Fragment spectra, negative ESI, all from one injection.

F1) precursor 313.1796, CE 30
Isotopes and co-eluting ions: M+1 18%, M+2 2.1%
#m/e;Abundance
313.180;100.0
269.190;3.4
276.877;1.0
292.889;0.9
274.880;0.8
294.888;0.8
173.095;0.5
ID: Tentative formulas, best first: C20H25O3- (29% of fragment height). Precursor loses CO2 to 269.190. Observed at 40 s.

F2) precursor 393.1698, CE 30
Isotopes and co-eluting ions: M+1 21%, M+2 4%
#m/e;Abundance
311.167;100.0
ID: Ion formula probably C19H30NaO5S-. Another ion of the same compound would help confirm this. (p = 0.65). Observed at 44 s.

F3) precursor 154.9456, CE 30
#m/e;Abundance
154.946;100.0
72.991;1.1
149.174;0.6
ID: Ion formula probably C7HCl2-. Possibly formed in the source. Observed at 39 s.

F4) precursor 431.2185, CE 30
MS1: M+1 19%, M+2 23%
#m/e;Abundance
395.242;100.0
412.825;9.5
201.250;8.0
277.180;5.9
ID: [M+Cl]- of C22H36O6; best candidate, uncertain: CC(C)(C)c1cc(CCC(=O)OCC(CO)(CO)CO)cc(C(C)(C)C)c1O. Another ion of the same compound would help confirm this. (p = 0.62). Observed at 41 s.

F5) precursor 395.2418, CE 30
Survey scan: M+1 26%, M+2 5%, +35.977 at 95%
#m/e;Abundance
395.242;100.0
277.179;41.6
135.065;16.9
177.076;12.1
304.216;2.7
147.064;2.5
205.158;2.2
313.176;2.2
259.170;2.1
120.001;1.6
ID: Main product ions: 277.179 C17H25O3-, 177.076 C7H13O5-. [M-H]- of C22H36O6; best candidate, uncertain: CC(C)(C)c1cc(CCC(=O)OCC(CO)(CO)CO)cc(C(C)(C)C)c1O. (p = 0.68). Observed at 41 s.
Structure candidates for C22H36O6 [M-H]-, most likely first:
- CC(C)(C)c1cc(CCC(=O)OCC(CO)(CO)CO)cc(C(C)(C)C)c1O, p=68%
- not listed, p=32%

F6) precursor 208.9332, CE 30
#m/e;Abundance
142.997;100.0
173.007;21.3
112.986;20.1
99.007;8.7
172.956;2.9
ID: Ion formula probably C7H4Cl3O-. A better scan would help confirm this. Some main peaks are unassigned, so the spectrum may be mixed. Observed at 34 s.

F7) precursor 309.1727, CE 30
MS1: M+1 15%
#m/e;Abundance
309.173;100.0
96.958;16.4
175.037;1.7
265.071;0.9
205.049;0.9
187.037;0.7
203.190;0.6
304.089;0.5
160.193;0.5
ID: Ion formula probably C14H29O5S-. A better scan would help confirm this. Observed at 43 s.

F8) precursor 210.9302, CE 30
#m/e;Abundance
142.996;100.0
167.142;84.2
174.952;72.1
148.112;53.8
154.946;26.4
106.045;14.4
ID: Precursor loses HCl to 174.952. Observed at 40 s.

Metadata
Organism or sample type: Homo sapiens
MS platform: Thermo Q Exactive Plus Orbitrap
Preparation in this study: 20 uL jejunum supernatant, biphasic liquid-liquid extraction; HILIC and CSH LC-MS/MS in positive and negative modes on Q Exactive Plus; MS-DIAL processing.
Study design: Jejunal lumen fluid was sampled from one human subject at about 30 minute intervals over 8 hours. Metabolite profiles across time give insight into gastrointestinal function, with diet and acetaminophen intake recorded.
Time: time point 5
Method: CSH, negative mode
Material: jejunum lumen supernatant
Run details: factor: Time point 5
Data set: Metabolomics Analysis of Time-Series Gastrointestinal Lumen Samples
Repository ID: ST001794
